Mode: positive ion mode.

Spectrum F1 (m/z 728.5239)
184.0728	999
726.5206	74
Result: Best ion formula, uncertain: C40H75NO8P+. Observed at 11.5 min.

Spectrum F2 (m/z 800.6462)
184.0735	999
185.0738	154
186.0807	109
195.0050	108	C5H8O6P+
768.5772	60
790.5642	51
795.6231	47
796.6078	127
797.6157	113
798.6295	135
800.6422	77
Result: Tentatively the lipid PC O-38:2 (C46H90NO7P, [M+H]+). This scan alone may not settle the call. Observed at 11.6 min.

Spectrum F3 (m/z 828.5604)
125.0015	117
146.9848	102	C4H4O4P+
184.0766	999
185.0777	102
186.0805	23
649.5231	24
Result: Probably PC 40:9, C48H78NO8P, as [M+H]+. Observed at 11.6 min.

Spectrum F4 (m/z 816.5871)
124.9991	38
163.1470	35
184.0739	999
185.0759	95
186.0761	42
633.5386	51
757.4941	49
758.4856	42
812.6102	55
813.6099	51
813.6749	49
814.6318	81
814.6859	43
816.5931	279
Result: Best ion formula, uncertain: C46H84NNaO7P+. This scan alone may not settle the call. Observed at 11.7 min.

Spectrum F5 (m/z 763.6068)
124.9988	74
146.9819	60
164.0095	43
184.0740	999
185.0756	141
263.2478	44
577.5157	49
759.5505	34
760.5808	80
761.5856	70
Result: Probably PC 34:0, C42H84NO8P, as [M+H]+. What was isolated is the M+1 isotope of that ion. Observed at 11.7 min.

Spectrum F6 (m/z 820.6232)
146.9823	81
184.0748	999
185.0787	56
186.0788	44
457.2390	42	C23H38O7P+
810.5869	42
816.5792	73
817.6027	95
818.5012	56
818.5872	48
820.6221	353	C48H87NO7P+ precursor
Result: Probably PC O-40:6, C48H86NO7P, as [M+H]+. This scan alone may not settle the call. Observed at 11.7 min.

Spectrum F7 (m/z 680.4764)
184.0722	34
185.0720	40
307.1093	42
383.1361	104
439.2023	261	C26H32O4P+
440.2035	62
495.2648	661	C30H40O4P+
496.2649	210	C29H39NO4P+
497.2740	62
551.3259	279	C34H48O4P+
552.3312	79
553.3264	60
607.3875	100	C38H56O4P+
608.3968	54
663.4513	999	C42H64O4P+
664.4545	498
665.4579	166
666.4691	32
677.5435	42
678.5558	30
Result: Best ion formula, uncertain: C42H67NO4P+. Observed at 11.8 min.

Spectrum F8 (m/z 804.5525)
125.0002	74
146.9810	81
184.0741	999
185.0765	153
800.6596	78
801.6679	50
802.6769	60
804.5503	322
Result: [M+H]+ of PC 38:7, C46H78NO8P. This scan alone may not settle the call. Observed at 11.8 min.

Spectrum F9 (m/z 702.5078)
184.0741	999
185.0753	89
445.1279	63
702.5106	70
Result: Ion C38H73NO8P+, likely [M+H]+ of C38H72NO8P; structure open. Observed at 11.8 min.

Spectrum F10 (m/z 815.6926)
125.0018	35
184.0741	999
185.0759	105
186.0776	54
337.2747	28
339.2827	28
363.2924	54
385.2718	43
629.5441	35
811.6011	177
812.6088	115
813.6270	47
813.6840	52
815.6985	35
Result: Ion C47H96N2O6P+, likely [M+H]+ of C47H95N2O6P; structure open. This scan alone may not settle the call. Observed at 11.9 min.

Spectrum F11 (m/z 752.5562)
121.1006	66	C9H13+
133.1009	59	C10H13+
146.9810	115
184.0741	999
185.0761	59
186.0758	52
203.1805	113	C15H23+
294.3211	57
295.3063	54
361.2726	216	C23H37O3+
362.2764	53
392.2917	119
393.2878	74
484.2845	61	C25H43NO6P+
485.2888	55
573.4792	58
611.5317	131
612.5350	45
748.6151	44
749.6169	51
752.5596	242	C43H79NO7P+ precursor
Result: Best ion formula, uncertain: C43H79NO7P+. This scan alone may not settle the call. Observed at 12.0 min.

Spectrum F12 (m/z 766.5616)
124.9981	45
184.0743	999
185.0777	167
186.0783	87
311.2572	116	C19H35O3+
312.2613	34
313.2754	80	C19H37O3+
337.2745	95	C21H37O3+
339.2925	68	C21H39O3+
340.2806	34
433.2495	29
573.4968	37
574.4785	72
575.5069	33
762.6013	130
763.6000	95
764.5870	34
766.5667	48	C40H81NO10P+ precursor
Result: Best ion formula, uncertain: C40H81NO10P+. This scan alone may not settle the call. Observed at 12.1 min.

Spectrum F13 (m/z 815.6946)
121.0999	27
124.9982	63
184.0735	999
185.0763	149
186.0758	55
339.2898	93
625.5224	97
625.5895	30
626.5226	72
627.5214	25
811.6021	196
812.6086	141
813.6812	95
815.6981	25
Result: Ion C47H96N2O6P+, likely [M+H]+ of C47H95N2O6P; structure open. Observed at 12.4 min.

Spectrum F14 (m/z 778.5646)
146.9814	83	C2H5NaO4P+
184.0727	999
185.0761	57
599.5031	93
774.5995	56
776.5298	78
Result: Best ion formula, uncertain: C43H82NNaO7P+. Another ion of the same compound would help confirm this. Observed at 12.5 min.

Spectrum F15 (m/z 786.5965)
125.0001	41
146.9798	30
184.0730	999
185.0759	62
339.2945	20
496.3238	21
578.5013	26
599.4966	70
600.5016	30
601.5202	43	C39H69O4+
782.5530	56
783.5630	30
784.4969	23
784.5814	71
786.5899	230
Result: Best ion formula, uncertain: C44H85NO8P+. This scan alone may not settle the call. Observed at 12.5 min.

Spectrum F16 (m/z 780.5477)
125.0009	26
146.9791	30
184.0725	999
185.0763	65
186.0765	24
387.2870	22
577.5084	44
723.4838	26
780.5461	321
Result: Best ion formula, uncertain: C44H79NO8P+. This scan alone may not settle the call. Observed at 12.6 min.

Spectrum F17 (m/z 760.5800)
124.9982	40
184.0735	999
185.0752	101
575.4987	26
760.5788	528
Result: Ion C42H83NO8P+, likely [M+H]+ of C42H82NO8P; structure open. This scan alone may not settle the call. Observed at 12.7 min.

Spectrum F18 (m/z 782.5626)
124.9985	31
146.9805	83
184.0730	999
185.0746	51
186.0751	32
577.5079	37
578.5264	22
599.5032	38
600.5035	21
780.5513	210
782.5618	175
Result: Best ion formula, uncertain: C44H81NO8P+. Observed at 13.0 min.

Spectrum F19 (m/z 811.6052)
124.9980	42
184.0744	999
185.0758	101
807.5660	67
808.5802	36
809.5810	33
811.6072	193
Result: Probably PC 38:4, C46H84NO8P, as [M+H]+. What was isolated is the M+1 isotope of that ion. Observed at 13.1 min.

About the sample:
Organism: Homo sapiens
Instrument: maXis
Study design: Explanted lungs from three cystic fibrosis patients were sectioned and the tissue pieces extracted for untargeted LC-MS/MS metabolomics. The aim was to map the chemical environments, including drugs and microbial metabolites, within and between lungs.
Run details: clinical group: cystic fibrosis; material: lung tissue; extract: ethyl acetate:methanol:water 2:2:1
Data set: Cystic Fibrosis Human lung tissue
